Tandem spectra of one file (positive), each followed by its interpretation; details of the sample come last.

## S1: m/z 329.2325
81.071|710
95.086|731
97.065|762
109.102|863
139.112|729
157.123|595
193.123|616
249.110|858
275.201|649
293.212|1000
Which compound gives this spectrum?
Neutral losses: 2 H2O to 293.212, 3 H2O to 275.201. Fragments with one fitting formula: 109.102 C8H13+, 97.065 C6H9O+, 95.086 C7H11+, 81.071 C6H9+. RT 816 s.

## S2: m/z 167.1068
81.071|123 (C6H9+)
83.086|160 (C6H11+)
85.065|728 (C5H9O+)
93.071|281 (C7H9+)
107.086|384 (C8H11+)
109.102|250 (C8H13+)
121.102|353 (C9H13+)
123.117|1000 (C9H15+)
149.133|403
167.107|177 (precursor)
Best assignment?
Ion C10H15O2+, likely [M+H]+ of C10H14O2; structure open. RT 816 s.

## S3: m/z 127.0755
57.071|774 (C4H9+)
67.055|513 (C5H7+)
69.071|254 (C5H9+)
71.050|257 (C4H7O+)
79.055|182 (C6H7+)
81.071|949 (C6H9+)
85.065|328 (C5H9O+)
109.065|386 (C7H9O+)
109.102|1000
127.076|471 (precursor)
Which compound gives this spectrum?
Ion C7H11O2+, likely [M+H]+ of C7H10O2; structure open. RT 817 s.

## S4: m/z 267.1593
81.071|509 (C6H9+)
95.050|539 (C6H7O+)
95.086|738 (C7H11+)
98.985|1000
107.086|521 (C8H11+)
109.102|672 (C8H13+)
121.102|580 (C9H13+)
123.081|870 (C8H11O+)
203.144|884 (C14H19O+)
231.139|829 (C15H19O2+)
Annotation?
Composition C15H23O4+; not identified further. RT 818 s.
Possible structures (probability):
- 0.14 Dihydroartemisinin, CC1CCC2C(C)C(O)OC3OC4(C)CCC1C32OO4 as [M+H-H2O]+
- 0.04 Deoxyartemisinin, CC1CCC2C(C)C(=O)OC3OC4(C)CCC1C32O4 as [M+H]+
- 0.03 CC(=CC(=O)O)CCC1(O)C(C)=CC(=O)CC1(C)C as [M+H]+
- 0.79 something else

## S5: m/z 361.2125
70.066|1000 (C4H8N+)
81.071|90 (C6H9+)
95.086|99 (C7H11+)
109.102|79 (C8H13+)
121.102|44 (C9H13+)
123.117|42 (C9H15+)
137.133|48 (C10H17+)
168.139|705 (C10H18NO+)
189.113|38
196.134|298 (C11H18NO2+)
What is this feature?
Tentatively CC(C)(C)CC(=O)N1CCCC1C(=O)NC(Cc1ccccc1)C(=O)O or a related isomer (C20H28N2O4, [M+H]+). Class: Carboxylic acids and derivatives. RT 818 s.

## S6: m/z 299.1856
95.086|794 (C7H11+)
97.065|518 (C6H9O+)
109.102|705 (C8H13+)
113.060|624 (C6H9O2+)
121.102|696 (C9H13+)
123.081|1000 (C8H11O+)
241.144|693 (C13H21O4+)
245.154|559 (C16H21O2+)
263.164|517 (C16H23O3+)
281.051|763
What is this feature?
Ion C16H27O5+, likely [M+H]+ of C16H26O5; structure open. RT 820 s.
Possible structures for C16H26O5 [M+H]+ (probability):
- 0.09 CC1CCC2(C)C(C)C(O)OC3OC4(C)CCC1C32OO4
- 0.03 CC1CCC2C(C)C(O)OC3OC4(C)CCC1C32COO4
- 0.03 CC1CCC2C(C)C(CO)OC3OC4(C)CCC1C32OO4
- 0.85 something else

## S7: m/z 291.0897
91.055|183 (C7H7+)
105.070|169 (C8H9+)
131.086|153 (C10H11+)
133.101|1000 (C10H13+)
147.117|239 (C11H15+)
174.055|134
175.112|473
193.123|428 (C12H17O2+)
245.084|224 (C11H17O4S+)
273.186|208
Which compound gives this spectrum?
Ion C12H19O6S+, likely [M+H]+ of C12H18O6S; structure open. RT 822 s.

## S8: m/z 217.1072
69.071|286 (C5H9+)
89.060|181 (C4H9O2+)
111.044|541 (C6H7O2+)
111.117|232 (C8H15+)
139.112|185 (C9H15O+)
152.152|311
155.070|727 (C8H11O3+)
163.149|154
173.081|1000 (C8H13O4+)
217.107|824 (precursor)
What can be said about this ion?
Tentative composition C10H17O5+. RT 823 s.
Possible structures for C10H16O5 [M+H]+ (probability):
- 0.10 Lactone G (AA-DEG), O=C1CCCCC(=O)OCCOCCO1
- 0.07 6-O-ethenyl 1-O-(2-hydroxyethyl) hexanedioate, C=COC(=O)CCCCC(=O)OCCO
- 0.83 something else

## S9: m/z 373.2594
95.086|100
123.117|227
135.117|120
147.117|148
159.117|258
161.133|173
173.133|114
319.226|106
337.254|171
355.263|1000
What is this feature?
Composition C20H37O6+; not identified further. Another ion of the same compound would help confirm this. RT 823 s.

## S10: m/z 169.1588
69.071|432 (C5H9+)
81.071|723 (C6H9+)
95.086|659 (C7H11+)
107.086|579 (C8H11+)
109.065|1000
109.102|642 (C8H13+)
111.045|349
123.081|429
123.117|584 (C9H15+)
151.149|360 (C11H19+)
What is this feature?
Ion C11H21O+, likely [M+H]+ of C11H20O; structure open. RT 825 s.
Possible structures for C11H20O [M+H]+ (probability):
- 0.09 4,8-Dimethylnona-3,7-dien-2-ol, CC(C)=CCCC(C)=CC(C)O
- 0.07 5,7-dimethylnon-5-en-2-one, CCC(C)C=C(C)CCC(C)=O
- 0.06 6,8-dimethylnon-5-en-2-one, CC(=O)CCC=C(C)CC(C)C
- 0.06 5-methyldec-5-en-2-one, CCCCC=C(C)CCC(C)=O
- 0.72 something else

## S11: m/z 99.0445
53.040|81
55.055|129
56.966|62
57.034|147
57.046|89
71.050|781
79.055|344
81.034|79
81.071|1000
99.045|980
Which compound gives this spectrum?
Tentative composition C5H7O2+. RT 825 s.

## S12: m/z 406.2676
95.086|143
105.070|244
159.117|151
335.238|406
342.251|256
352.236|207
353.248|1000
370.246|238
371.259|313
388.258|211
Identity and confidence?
Composition C24H37O5+; not identified further. What was isolated is the M+1 isotope of that ion. RT 826 s.

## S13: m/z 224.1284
71.086|710 (C5H11+)
95.086|775 (C7H11+)
99.081|810 (C6H11O+)
107.086|914 (C8H11+)
109.102|881 (C8H13+)
149.024|500
149.133|1000 (C11H17+)
150.027|513
150.136|555
224.128|534 (precursor)
Annotation?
Tentative composition C12H18NO3+. RT 826 s.

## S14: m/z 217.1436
83.086|207 (C6H11+)
97.102|753 (C7H13+)
107.086|331 (C8H11+)
111.045|231 (C6H7O2+)
125.096|1000 (C8H13O+)
135.081|258 (C9H11O+)
153.091|204 (C9H13O2+)
155.070|307 (C8H11O3+)
173.081|347 (C8H13O4+)
217.143|186 (precursor)
Annotation?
Tentatively 10-Methoxy-10-oxodecanoic acid, COC(=O)CCCCCCCCC(=O)O or a related isomer (C11H20O4, [M+H]+). RT 829 s.

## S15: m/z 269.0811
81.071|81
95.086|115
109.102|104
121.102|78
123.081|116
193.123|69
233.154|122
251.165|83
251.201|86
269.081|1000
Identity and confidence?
Tentative composition C16H13O4+. Another ion of the same compound would help confirm this. RT 829 s.

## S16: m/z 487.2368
145.101|198 (C11H13+)
147.117|227 (C11H15+)
159.117|215 (C12H15+)
161.133|237 (C12H17+)
173.133|226 (C13H17+)
243.139|862 (C16H19O2+)
307.243|726 (C23H31+)
335.238|371
353.248|1000
371.259|293
Which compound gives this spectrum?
Ion C24H39O8S+, likely [M+H]+ of C24H38O8S; structure open. Class: Steroids and steroid derivatives. RT 829 s.

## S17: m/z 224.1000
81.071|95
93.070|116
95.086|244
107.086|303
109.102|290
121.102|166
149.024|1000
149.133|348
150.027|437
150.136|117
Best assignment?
Ion C12H15O4+, likely [M+H]+ of C12H14O4; structure open. What was isolated is the M+1 isotope of that ion. RT 829 s.

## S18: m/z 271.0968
109.065|150 (C7H9O+)
109.102|165
121.065|209 (C8H9O+)
135.044|209 (C8H7O2+)
137.060|1000 (C8H9O2+)
153.091|174
163.039|966 (C9H7O3+)
169.086|259
197.081|212
271.097|281 (precursor)
Best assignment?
Tentatively sativanone, COc1ccc(C2COc3cc(O)ccc3C2=O)cc1 or a related isomer (C16H14O4, [M+H]+). RT 830 s.
Possible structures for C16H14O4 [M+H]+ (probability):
- 0.26 sativanone, COc1ccc(C2COc3cc(O)ccc3C2=O)cc1
- 0.74 something else

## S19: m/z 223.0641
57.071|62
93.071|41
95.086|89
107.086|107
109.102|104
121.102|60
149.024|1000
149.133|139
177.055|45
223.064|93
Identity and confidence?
Fragments with one fitting formula: 107.086 C8H11+, 95.086 C7H11+, 57.071 C4H9+. RT 830 s.

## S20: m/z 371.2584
73.048|539
91.058|675
109.065|185 (C7H9O+)
123.081|172 (C8H11O+)
159.117|148 (C12H15+)
285.010|713
335.238|231 (C24H31O+)
353.248|1000 (C24H33O2+)
355.070|197
371.259|491 (precursor)
Annotation?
Ion C24H35O3+, likely [M+H-2H2O]+ of C24H38O5; structure open. Class: Steroids and steroid derivatives. RT 831 s.

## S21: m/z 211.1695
81.071|391 (C6H9+)
95.086|511 (C7H11+)
105.034|1000
109.102|404 (C8H13+)
133.102|798 (C10H13+)
147.117|460 (C11H15+)
151.112|609 (C10H15O+)
175.112|418
175.149|483 (C13H19+)
193.123|745
Best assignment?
Ion C13H23O2+, likely [M+H]+ of C13H22O2; structure open. RT 831 s.

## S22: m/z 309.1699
85.066|774 (C5H9O+)
123.081|939 (C8H11O+)
131.086|885 (C10H11+)
149.096|853 (C10H13O+)
163.112|563 (C11H15O+)
191.107|715 (C12H15O2+)
209.118|761 (C12H17O3+)
273.186|611
291.160|526 (C17H23O4+)
291.196|1000
Best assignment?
Composition C17H25O5+; not identified further. RT 831 s.

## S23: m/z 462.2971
86.097|687 (C5H12N+)
126.128|122 (C8H16N+)
140.107|101 (C8H14NO+)
156.139|377 (C9H18NO+)
168.175|218 (C11H22N+)
169.134|390 (C9H17N2O+)
183.150|129 (C10H19N2O+)
225.197|342 (C13H25N2O+)
269.223|1000 (C15H29N2O2+)
279.171|143 (C15H23N2O3+)
Which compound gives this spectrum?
Ion C25H40N3O5+, likely [M+H]+ of C25H39N3O5; structure open. RT 833 s.

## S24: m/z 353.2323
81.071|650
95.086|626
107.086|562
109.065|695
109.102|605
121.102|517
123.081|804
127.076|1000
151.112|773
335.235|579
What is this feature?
Formula candidates: C20H33O5+ 0.80. Under C20H33O5+: peaks explained: 151.112 C10H15O+, 127.076 C7H11O2+, 123.081 C8H11O+, 121.102 C9H13+, 109.102 C8H13+, 109.065 C7H9O+, 107.086 C8H11+, 95.086 C7H11+, 81.071 C6H9+. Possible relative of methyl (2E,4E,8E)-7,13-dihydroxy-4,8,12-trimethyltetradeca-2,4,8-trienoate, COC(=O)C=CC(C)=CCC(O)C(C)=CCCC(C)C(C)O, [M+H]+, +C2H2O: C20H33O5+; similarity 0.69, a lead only. RT 833 s.

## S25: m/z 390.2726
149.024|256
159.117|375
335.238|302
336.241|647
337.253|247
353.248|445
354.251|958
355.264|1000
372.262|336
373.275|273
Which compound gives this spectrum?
Composition C24H37O4+; not identified further. Class: Steroids and steroid derivatives. What was isolated is the M+1 isotope of that ion. RT 834 s.

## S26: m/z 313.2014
71.086|335 (C5H11+)
95.086|246 (C7H11+)
99.081|516 (C6H11O+)
109.102|297 (C8H13+)
125.096|272 (C8H13O+)
135.117|239 (C10H15+)
141.128|666 (C9H17O+)
169.123|475 (C10H17O2+)
277.217|1000
295.227|972
Annotation?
Composition C17H29O5+; not identified further. Another ion of the same compound would help confirm this. RT 834 s.

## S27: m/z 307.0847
85.065|619 (C5H9O+)
121.065|187 (C8H9O+)
121.102|199 (C9H13+)
131.086|1000 (C10H11+)
145.101|439 (C11H13+)
149.096|767 (C10H13O+)
163.112|312 (C11H15O+)
167.107|297 (C10H15O2+)
191.107|791
209.118|630 (C12H17O3+)
Annotation?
Tentative composition C12H19O7S+. RT 834 s.
Possible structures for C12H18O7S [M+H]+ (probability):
- 0.24 Sulfo jasmonate, O=C(O)CC1CCC(=O)C1CC=CCCOS(=O)(=O)O
- 0.06 CC(C=CCC1C(=O)CCC1CC(=O)O)OS(=O)(=O)O
- 0.70 something else

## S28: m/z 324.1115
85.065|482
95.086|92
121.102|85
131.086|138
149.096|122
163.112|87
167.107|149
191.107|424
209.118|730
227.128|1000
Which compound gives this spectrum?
Fragments with one fitting formula: 131.086 C10H11+, 121.102 C9H13+, 95.086 C7H11+, 85.065 C5H9O+. Formula candidates: C15H19ClN3O3+ 0.43. RT 835 s.

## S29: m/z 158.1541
57.071|67 (C4H9+)
69.071|37 (C5H9+)
74.061|43 (C3H8NO+)
81.071|49 (C6H9+)
83.086|74 (C6H11+)
88.076|166 (C4H10NO+)
95.086|66 (C7H11+)
102.092|112 (C5H12NO+)
123.117|51 (C9H15+)
158.154|1000 (precursor)
Identity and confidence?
[M+H]+ of C9H19NO; best candidate, uncertain: Nonanamide, CCCCCCCCC(N)=O. RT 835 s.
Possible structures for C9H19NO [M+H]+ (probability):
- 0.60 Nonanamide, CCCCCCCCC(N)=O
- 0.40 something else

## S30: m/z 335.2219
95.086|135 (C7H11+)
107.086|148 (C8H11+)
109.065|241 (C7H9O+)
109.102|138 (C8H13+)
116.071|138
121.029|1000 (C7H5O2+)
151.112|239 (C10H15O+)
161.096|146 (C11H13O+)
241.050|593
299.201|135 (C20H27O2+)
Best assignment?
Ion C20H31O4+, likely [M+H]+ of C20H30O4; structure open. RT 835 s.

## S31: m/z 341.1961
85.065|287 (C5H9O+)
95.086|215 (C7H11+)
97.065|210 (C6H9O+)
107.086|166 (C8H11+)
109.065|182 (C7H9O+)
109.102|209 (C8H13+)
111.081|1000 (C7H11O+)
113.060|186 (C6H9O2+)
121.102|187 (C9H13+)
123.081|261 (C8H11O+)
Which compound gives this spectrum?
Ion C18H29O6+, likely [M+H]+ of C18H28O6; structure open. RT 835 s.

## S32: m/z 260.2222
70.066|76 (C4H8N+)
71.086|26
81.071|24
88.076|565 (C4H10NO+)
95.086|58 (C7H11+)
106.087|1000 (C4H12NO2+)
109.102|36
199.170|240 (C12H23O2+)
242.212|36
260.222|38 (precursor)
What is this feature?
Likely N,N-bis(2-hydroxyethyl)decanamide, CCCCCCCCCC(=O)N(CCO)CCO (C14H29NO3, [M+H]+). Class: Fatty Acyls. RT 836 s.
Possible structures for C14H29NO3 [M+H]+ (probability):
- 0.77 N,N-bis(2-hydroxyethyl)decanamide, CCCCCCCCCC(=O)N(CCO)CCO
- 0.23 something else

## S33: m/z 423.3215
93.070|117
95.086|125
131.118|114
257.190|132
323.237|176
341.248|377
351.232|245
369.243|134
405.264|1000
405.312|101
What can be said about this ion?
Composition C24H43N2O4+; not identified further. A better scan would help confirm this. Some main peaks are unassigned, so the spectrum may be mixed. RT 836 s.

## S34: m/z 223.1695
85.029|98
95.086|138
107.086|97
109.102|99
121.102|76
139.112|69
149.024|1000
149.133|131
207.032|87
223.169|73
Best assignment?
Composition C14H23O2+; not identified further. A better scan would help confirm this. Some main peaks are unassigned, so the spectrum may be mixed. RT 837 s.

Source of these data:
Organism or sample type: Mus musculus
MS platform: Q-Exactive
Study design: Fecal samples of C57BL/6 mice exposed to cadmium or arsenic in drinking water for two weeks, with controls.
Method: nanoLC Q-Exactive positive DDA
Strain: C57BL/6
Medium: drinking water
Time: 2 weeks exposure
Material: feces
Data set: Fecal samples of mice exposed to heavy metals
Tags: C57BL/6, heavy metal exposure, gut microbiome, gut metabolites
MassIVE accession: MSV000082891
